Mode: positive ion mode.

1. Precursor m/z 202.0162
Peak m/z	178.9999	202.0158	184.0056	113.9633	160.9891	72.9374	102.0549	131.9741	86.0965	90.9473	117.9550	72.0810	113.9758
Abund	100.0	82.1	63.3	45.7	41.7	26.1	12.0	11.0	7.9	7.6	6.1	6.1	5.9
Reads as iron adduct ion (FeC6H12NO3+). Eluted at 1.1 min.

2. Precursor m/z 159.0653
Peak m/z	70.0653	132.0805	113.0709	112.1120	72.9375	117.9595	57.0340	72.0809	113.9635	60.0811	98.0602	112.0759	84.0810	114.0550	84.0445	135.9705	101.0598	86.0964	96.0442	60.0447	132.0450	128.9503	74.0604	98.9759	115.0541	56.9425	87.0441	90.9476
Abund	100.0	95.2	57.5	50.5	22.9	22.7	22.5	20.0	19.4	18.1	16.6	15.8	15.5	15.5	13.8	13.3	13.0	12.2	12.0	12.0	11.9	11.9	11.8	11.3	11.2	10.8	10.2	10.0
Small ions: 113.0709 C5H9N2O+, 98.0602 C5H8NO+, 57.0340 C3H5O+. No formula scored well. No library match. Eluted at 0.5 min.

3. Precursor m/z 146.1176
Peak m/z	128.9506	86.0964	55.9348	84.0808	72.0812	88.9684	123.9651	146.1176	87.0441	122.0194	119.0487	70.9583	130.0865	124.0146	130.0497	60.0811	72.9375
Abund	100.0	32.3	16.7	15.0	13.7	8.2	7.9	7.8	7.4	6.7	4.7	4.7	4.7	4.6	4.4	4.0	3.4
Neutral losses: C2H4O2 to 86.0964. Main product ions: 86.0964 C5H12N+, 84.0808 C5H10N+, 72.0812 C4H10N+. Ion formula C7H16NO2+; adduct and structure open. Some main peaks are unassigned, so the spectrum may be mixed. Eluted at 0.8 min.

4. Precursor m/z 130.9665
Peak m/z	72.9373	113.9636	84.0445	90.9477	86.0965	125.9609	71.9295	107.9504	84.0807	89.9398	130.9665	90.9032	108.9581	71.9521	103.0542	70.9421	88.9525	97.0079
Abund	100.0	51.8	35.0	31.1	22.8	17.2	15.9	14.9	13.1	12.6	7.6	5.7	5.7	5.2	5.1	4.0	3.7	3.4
Reads as iron adduct ion (FeC2H5NO2+). Eluted at 0.7 min.

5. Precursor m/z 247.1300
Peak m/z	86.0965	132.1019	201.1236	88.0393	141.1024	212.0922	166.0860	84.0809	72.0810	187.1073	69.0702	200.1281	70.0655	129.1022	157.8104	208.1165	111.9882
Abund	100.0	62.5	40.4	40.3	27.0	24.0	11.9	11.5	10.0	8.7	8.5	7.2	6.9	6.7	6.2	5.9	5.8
Neutral losses: H2O + NH3 to 212.0922, CH2O2 to 201.1236. Tentatively aspartylleucine, CC(C)CC(NC(=O)C(N)CC(=O)O)C(=O)O or a related isomer (C10H18N2O5, [M+H]+). Likely class: Carboxylic acids and derivatives. Eluted at 0.6 min.
Structure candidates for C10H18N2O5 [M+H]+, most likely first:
- aspartylleucine, CC(C)CC(NC(=O)C(N)CC(=O)O)C(=O)O: 0.64
- Asp-Ile, CCC(C)C(NC(=O)C(N)CC(=O)O)C(=O)O: 0.08
- none of these: 0.28

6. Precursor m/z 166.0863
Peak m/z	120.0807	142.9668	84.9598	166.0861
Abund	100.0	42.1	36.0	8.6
Neutral losses: CH2O2 to 120.0807. Likely Phenylalanine, NC(Cc1ccccc1)C(=O)O (C9H11NO2, [M+H]+). Likely class: Carboxylic acids and derivatives. Eluted at 0.6 min.
Structure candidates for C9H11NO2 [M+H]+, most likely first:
- Phenylalanine, NC(Cc1ccccc1)C(=O)O: 0.85
- none of these: 0.15

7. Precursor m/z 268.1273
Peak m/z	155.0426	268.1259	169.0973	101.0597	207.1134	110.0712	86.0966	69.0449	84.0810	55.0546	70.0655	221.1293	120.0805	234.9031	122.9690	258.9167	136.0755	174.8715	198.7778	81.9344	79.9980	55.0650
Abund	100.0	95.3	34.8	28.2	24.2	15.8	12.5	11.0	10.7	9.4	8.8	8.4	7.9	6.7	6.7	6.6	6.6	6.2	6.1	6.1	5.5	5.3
Assigned ions: 169.0973 C8H13N2O2+, 155.0426 C4H8N2NaO3+. Best ion formula, uncertain: C10H19N3NaO4+. Eluted at 0.6 min.
Structure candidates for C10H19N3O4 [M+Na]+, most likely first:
- Ile-Asn, CCC(C)C(N)C(=O)NC(CC(N)=O)C(=O)O: 0.08
- leucylasparagine, CC(C)CC(N)C(=O)NC(CC(N)=O)C(=O)O: 0.04
- none of these: 0.88

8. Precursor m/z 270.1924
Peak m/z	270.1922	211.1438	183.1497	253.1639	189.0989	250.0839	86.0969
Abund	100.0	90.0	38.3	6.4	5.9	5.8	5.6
Peaks explained: 211.1438 C11H19N2O2+, 183.1497 C10H19N2O+, 86.0969 C5H12N+. Tentatively cyclo(L-Leu-Arg), CC(C)CC1NC(=O)C(CCCNC(=N)N)NC1=O or a related isomer (C12H23N5O2, [M+H]+). Likely class: Carboxylic acids and derivatives. Eluted at 0.7 min.
Structure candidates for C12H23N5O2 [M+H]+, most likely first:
- cyclo(L-Leu-Arg), CC(C)CC1NC(=O)C(CCCNC(=N)N)NC1=O: 0.44
- CCC(C)C1NC(=O)C(CCCNC(=N)N)NC1=O (in silico): 0.07
- none of these: 0.49

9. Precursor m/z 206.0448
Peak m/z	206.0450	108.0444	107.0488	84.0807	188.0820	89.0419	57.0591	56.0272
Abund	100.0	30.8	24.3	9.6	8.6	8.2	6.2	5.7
Best ion formula, uncertain: C10H8NO4+. A better scan would help confirm this. Eluted at 0.6 min.
Structure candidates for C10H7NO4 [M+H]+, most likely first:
- 8-hydroxy-4-methyl-1H-quinoline-2,5,6-trione, Cc1cc(=O)[nH]c2c1C(=O)C(=O)C=C2O: 0.10
- 4,5,8-trihydroxy-1-iminonaphthalen-2-one, N=C1C(=O)C=C(O)c2c(O)ccc(O)c21: 0.05
- xanthurenic acid, O=C(O)c1cc(O)c2cccc(O)c2n1: 0.04
- none of these: 0.81

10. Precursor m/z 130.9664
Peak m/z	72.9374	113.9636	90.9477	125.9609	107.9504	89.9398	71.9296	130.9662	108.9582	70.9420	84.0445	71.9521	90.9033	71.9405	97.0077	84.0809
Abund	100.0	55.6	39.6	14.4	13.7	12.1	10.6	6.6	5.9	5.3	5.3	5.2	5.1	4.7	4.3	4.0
Reads as inorganic or metal-containing ion. Eluted at 1.0 min.

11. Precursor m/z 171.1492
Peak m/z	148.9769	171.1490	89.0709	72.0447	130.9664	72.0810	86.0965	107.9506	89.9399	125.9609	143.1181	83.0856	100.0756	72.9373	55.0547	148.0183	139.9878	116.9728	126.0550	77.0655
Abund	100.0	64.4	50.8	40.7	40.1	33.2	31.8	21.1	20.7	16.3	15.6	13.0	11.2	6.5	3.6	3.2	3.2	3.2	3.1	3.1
Neutral losses: C2H4 to 143.1181. Fragments: 89.0709 C3H9N2O+, 86.0965 C5H12N+, 72.0810 C4H10N+, 72.0447 C3H6NO+. Best ion formula, uncertain: C9H19N2O+. Eluted at 0.6 min.

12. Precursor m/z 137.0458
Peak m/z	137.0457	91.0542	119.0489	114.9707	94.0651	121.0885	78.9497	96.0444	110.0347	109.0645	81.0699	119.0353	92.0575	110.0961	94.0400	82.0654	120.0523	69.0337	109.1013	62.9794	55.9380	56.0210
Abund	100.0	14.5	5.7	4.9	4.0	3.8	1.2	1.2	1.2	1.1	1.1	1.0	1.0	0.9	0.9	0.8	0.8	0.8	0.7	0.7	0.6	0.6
Fragment formulas: 119.0353 C5H3N4+, 110.0347 C4H4N3O+. Ion formula C5H5N4O+; adduct and structure open. Eluted at 0.7 min.

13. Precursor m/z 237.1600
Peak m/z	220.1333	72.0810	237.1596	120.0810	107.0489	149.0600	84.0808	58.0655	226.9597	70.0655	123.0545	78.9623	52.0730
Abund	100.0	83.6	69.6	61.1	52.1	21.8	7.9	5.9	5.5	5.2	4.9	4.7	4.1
Neutral losses: NH3 to 220.1333. Tentatively N-(4-aminobutyl)-3-(4-hydroxyphenyl)propanimidic acid, NCCCCNC(=O)CCc1ccc(O)cc1 (C13H20N2O2, [M+H]+). Eluted at 0.6 min.
Structure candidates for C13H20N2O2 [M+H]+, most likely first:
- N-(4-aminobutyl)-3-(4-hydroxyphenyl)propanimidic acid, NCCCCNC(=O)CCc1ccc(O)cc1: 0.64
- N-(4-aminobutyl)-3-(2-hydroxyphenyl)propanamide, NCCCCNC(=O)CCc1ccccc1O: 0.03
- none of these: 0.33

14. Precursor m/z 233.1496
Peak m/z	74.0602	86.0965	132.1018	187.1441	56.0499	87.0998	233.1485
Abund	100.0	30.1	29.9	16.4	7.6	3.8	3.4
Neutral losses: CH2O2 to 187.1441. C10H21N2O4+; most likely C10H20N2O4 as [M+H]+. No structure assigned. Likely class: Carboxylic acids and derivatives. Eluted at 0.7 min.
Structure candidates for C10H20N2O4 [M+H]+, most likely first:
- Threonylleucine, CC(C)CC(NC(=O)C(N)C(C)O)C(=O)O: 0.30
- Thr-Ile, CCC(C)C(NC(=O)C(N)C(C)O)C(=O)O: 0.10
- none of these: 0.60

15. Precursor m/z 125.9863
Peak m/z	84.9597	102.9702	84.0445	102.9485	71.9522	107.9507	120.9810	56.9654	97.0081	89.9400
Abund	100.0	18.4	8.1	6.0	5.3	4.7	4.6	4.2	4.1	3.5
Reads as calcium adduct ion (CaC3H4NO2+). Eluted at 0.7 min.

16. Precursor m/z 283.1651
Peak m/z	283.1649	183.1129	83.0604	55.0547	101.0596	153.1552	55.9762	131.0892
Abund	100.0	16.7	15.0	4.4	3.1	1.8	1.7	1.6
Fragments: 183.1129 C9H15N2O2+, 101.0596 C5H9O2+, 83.0604 C4H7N2+, 55.0547 C4H7+. Best ion formula, uncertain: C14H23N2O4+. Eluted at 1.0 min.
Structure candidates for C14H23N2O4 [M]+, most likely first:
- Cc1n(CCCCC(=O)O)cc[n+]1CCCCC(=O)O (in silico): 0.16
- none of these: 0.84

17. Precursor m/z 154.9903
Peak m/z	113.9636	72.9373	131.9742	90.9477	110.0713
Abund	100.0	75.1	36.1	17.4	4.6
Reads as inorganic or metal-containing ion. Eluted at 0.5 min.

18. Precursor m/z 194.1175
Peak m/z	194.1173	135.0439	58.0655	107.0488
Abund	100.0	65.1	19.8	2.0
Neutral losses: C3H9N to 135.0439. Tentatively (4-carboxyphenyl)methyl-trimethylazanium, C[N+](C)(C)Cc1ccc(C(=O)O)cc1 (C11H16NO2, [M]+). Eluted at 0.8 min.
Structure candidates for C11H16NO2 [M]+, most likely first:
- (4-carboxyphenyl)methyl-trimethylazanium, C[N+](C)(C)Cc1ccc(C(=O)O)cc1: 0.58
- (3-carboxyphenyl)methyl-trimethylazanium, C[N+](C)(C)Cc1cccc(C(=O)O)c1: 0.06
- none of these: 0.36

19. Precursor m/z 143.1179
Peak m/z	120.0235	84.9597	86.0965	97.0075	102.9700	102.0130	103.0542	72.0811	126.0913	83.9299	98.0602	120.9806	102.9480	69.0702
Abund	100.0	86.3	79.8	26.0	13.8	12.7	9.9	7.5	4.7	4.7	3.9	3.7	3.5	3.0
C7H15N2O+; most likely C7H14N2O as [M+H]+. No structure assigned. Some main peaks are unassigned, so the spectrum may be mixed. Eluted at 0.6 min.

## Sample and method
Organism or sample type: Rattus
MS platform: Q Exactive
Preparation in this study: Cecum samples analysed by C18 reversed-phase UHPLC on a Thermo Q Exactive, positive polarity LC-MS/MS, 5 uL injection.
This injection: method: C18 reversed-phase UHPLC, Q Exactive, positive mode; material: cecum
Study: SEED - Rat Cecum
